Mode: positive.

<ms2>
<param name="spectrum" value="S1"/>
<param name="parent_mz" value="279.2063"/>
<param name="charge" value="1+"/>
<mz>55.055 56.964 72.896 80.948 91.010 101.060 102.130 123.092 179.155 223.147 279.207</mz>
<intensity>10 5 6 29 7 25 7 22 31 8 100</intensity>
<label>"C4H7+" "" "" "" "" "C5H9O2+" "" "C7H11N2+" "C11H19N2+" "" "C16H27N2O2+ (precursor)"</label>
</ms2>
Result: Ion formula probably C16H27N2O2+. This scan alone may not settle the call. Retention time: 200 s.

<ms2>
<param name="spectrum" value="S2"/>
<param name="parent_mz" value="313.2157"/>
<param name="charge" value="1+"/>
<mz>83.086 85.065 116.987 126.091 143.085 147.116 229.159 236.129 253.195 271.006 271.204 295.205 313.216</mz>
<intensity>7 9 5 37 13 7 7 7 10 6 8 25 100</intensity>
<label>"C6H11+" "C5H9O+" "" "" "C11H11+" "C11H15+" "C16H21O+ (loss of C5H8O)" "" "C19H25+ (loss of C2H4O2)" "" "C19H27O+ (loss of C2H2O)" "C21H27O+ (loss of H2O)" "C21H29O2+ (precursor)"</label>
</ms2>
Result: Ion C21H29O2+, likely [M+H]+ of C21H28O2; structure open. Retention time: 200 s.
Chance of each structure: dydrogesterone, CC(=O)C1CCC2C3C=CC4=CC(=O)CCC4(C)C3CCC12C as [M+H]+, p=0.34; Demegestone, CC(=O)C1(C)CCC2C3CCC4=CC(=O)CCC4=C3CCC21C as [M+H]+, p=0.19; 6beta-hydroxyprogesterone, CC(=O)C1CCC2C3CC(O)C4=CC(=O)CCC4(C)C3CCC12C as [M+H-H2O]+, p=0.09; not listed, p=0.38

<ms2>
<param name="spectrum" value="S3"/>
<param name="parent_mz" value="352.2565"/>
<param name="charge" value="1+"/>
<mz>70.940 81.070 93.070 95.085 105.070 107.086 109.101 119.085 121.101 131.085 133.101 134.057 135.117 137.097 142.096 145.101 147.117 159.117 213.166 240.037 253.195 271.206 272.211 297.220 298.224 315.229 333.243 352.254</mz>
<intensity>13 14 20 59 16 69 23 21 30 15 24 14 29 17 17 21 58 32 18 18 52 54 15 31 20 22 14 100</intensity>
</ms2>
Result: Neutral losses: 3 H2O to 298.224. Small ions: 147.117 C11H15+, 145.101 C11H13+, 135.117 C10H15+, 133.101 C10H13+, 131.085 C10H11+, 121.101 C9H13+, 119.085 C9H11+, 109.101 C8H13+, 107.086 C8H11+, 105.070 C8H9+, 95.085 C7H11+, 93.070 C7H9+, 81.070 C6H9+. Retention time: 203 s.

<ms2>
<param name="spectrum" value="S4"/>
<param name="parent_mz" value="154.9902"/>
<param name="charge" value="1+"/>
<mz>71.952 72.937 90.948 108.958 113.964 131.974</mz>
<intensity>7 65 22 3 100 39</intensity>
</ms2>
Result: Reads as inorganic or metal-containing ion. Retention time: 207 s.

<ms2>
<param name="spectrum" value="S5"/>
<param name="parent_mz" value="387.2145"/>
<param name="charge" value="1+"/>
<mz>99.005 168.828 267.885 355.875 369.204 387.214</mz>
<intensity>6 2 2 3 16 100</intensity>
<label>"C2H4NaO3+" "" "" "" "C21H30NaO4+ (loss of H2O)" "C21H32NaO5+ (precursor)"</label>
</ms2>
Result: The ion is C21H32NaO5+. This scan alone may not settle the call. Retention time: 210 s.

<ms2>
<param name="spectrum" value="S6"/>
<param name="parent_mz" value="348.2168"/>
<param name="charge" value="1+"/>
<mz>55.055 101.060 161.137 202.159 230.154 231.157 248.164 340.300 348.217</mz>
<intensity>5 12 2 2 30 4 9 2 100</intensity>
<label>"C4H7+" "C5H9O2+" "" "C14H20N+" "C15H20NO+" "" "C15H22NO2+" "" "C20H30NO4+ (precursor)"</label>
</ms2>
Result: Ion formula probably C20H30NO4+. Retention time: 210 s.
Chance of each structure for C20H30NO4 [M]+: O=C(O)CCCCCCCC=Cc1cccc[n+]1CCCCC(=O)O (in silico), p=0.13; O=C(O)CCCCCCCC=Cc1ccc[n+](CCCCC(=O)O)c1 (in silico), p=0.04; not listed, p=0.83

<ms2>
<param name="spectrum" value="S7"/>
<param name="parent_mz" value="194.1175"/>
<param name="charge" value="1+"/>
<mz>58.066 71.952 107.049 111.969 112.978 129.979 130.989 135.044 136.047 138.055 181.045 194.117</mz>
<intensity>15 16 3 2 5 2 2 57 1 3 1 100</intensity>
<label>"C3H8N+" "" "C7H7O+ (loss of C4H9NO)" "" "" "" "" "C8H7O2+ (loss of C3H9N)" "" "C7H8NO2+ (loss of C4H8)" "" "C11H16NO2+ (precursor)"</label>
</ms2>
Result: Ion C11H16NO2+, likely [M]+ of C11H16NO2; structure open. Retention time: 213 s.
Chance of each structure for C11H16NO2 [M]+: (4-carboxyphenyl)methyl-trimethylazanium, C[N+](C)(C)Cc1ccc(C(=O)O)cc1, p=0.48; (3-carboxyphenyl)methyl-trimethylazanium, C[N+](C)(C)Cc1cccc(C(=O)O)c1, p=0.03; not listed, p=0.49

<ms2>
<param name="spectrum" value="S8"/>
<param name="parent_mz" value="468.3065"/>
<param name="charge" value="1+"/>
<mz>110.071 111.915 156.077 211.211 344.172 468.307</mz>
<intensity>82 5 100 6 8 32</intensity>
<label>"C5H8N3+" "" "C6H10N3O2+" "" "" "C24H42N3O6+ (precursor)"</label>
</ms2>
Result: Ion formula probably C24H42N3O6+. Retention time: 214 s.

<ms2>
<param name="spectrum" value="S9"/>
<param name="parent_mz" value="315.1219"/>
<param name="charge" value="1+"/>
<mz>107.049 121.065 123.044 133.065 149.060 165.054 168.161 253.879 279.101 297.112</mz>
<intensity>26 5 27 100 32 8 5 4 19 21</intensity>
<label>"C7H7O+" "C8H9O+" "C7H7O2+" "C9H9O+" "C9H9O2+" "C9H9O3+" "" "" "C18H15O3+ (loss of 2 H2O)" "C18H17O4+ (loss of H2O)"</label>
</ms2>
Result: Tentatively 6-Hydroxyenterolactone, O=C1OCC(Cc2cccc(O)c2)C1Cc1cc(O)ccc1O or a related isomer (C18H18O5, [M+H]+). Likely class: Furanoid lignans. Retention time: 215 s.
Chance of each structure for C18H18O5 [M+H]+: 5-Hydroxyenterolactone, O=C1OCC(Cc2cccc(O)c2)C1Cc1cc(O)cc(O)c1, p=0.26; 4'-Hydroxyenterolactone, O=C1OCC(Cc2ccc(O)c(O)c2)C1Cc1cccc(O)c1, p=0.10; 4-Hydroxyenterolactone, O=C1OCC(Cc2cccc(O)c2)C1Cc1ccc(O)c(O)c1, p=0.08; 6'-Hydroxyenterolactone, O=C1OCC(Cc2cc(O)ccc2O)C1Cc1cccc(O)c1, p=0.04; 6-Hydroxyenterolactone, O=C1OCC(Cc2cccc(O)c2)C1Cc1cc(O)ccc1O, p=0.04; not listed, p=0.48

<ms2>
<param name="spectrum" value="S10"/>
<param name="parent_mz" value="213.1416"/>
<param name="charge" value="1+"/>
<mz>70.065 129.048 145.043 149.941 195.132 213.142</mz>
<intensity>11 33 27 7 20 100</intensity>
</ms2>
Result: Reads as inorganic or metal-containing ion. This scan alone may not settle the call. Retention time: 216 s.

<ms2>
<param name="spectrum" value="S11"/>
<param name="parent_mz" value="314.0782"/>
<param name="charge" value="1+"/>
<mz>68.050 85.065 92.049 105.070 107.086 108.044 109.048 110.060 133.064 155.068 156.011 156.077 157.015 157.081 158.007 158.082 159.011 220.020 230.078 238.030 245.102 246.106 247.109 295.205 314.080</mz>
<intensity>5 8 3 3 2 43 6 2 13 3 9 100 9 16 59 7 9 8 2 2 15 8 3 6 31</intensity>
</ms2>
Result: Small ions: 156.077 C6H10N3O2+, 108.044 C6H6NO+, 85.065 C5H9O+, 68.050 C4H6N+. Retention time: 217 s.

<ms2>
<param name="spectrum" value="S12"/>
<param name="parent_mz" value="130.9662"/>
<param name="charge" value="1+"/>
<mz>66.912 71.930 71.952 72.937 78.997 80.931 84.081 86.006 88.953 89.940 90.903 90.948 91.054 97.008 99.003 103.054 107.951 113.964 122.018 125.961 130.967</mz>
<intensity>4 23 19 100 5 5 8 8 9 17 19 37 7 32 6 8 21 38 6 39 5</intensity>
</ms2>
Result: Reads as inorganic or metal-containing ion. Retention time: 217 s.

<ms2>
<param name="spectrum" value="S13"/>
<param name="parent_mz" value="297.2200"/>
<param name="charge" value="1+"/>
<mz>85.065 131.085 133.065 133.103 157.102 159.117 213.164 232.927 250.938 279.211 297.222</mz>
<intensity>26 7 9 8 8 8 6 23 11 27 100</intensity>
<label>"C5H9O+" "C10H11+" "C9H9O+" "" "C12H13+" "C12H15+" "C16H21+ (loss of C5H8O)" "" "" "C21H27+ (loss of H2O)" "C21H29O+ (precursor)"</label>
</ms2>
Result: Ion formula probably C21H29O+. This scan alone may not settle the call. Retention time: 219 s.

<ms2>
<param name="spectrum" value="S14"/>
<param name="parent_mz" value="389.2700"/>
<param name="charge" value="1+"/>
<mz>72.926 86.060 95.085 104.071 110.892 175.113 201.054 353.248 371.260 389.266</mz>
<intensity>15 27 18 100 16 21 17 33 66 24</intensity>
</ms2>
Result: Neutral losses: H2O to 371.260, 2 H2O to 353.248. Small ions: 104.071 C4H10NO2+, 95.085 C7H11+, 86.060 C4H8NO+. Retention time: 219 s.

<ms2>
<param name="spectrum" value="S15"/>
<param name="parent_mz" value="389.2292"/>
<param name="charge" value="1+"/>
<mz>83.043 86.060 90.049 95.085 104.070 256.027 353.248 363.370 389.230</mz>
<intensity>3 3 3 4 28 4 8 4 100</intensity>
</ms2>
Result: Ion formula probably C21H34NaO5+. This scan alone may not settle the call. Retention time: 220 s.

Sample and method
Source: Rattus
Instrument: Q Exactive
Preparation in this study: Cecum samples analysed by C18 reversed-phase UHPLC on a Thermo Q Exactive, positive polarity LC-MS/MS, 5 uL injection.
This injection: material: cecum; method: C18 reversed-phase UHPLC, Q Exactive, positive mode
Dataset: SEED - Rat Cecum
MassIVE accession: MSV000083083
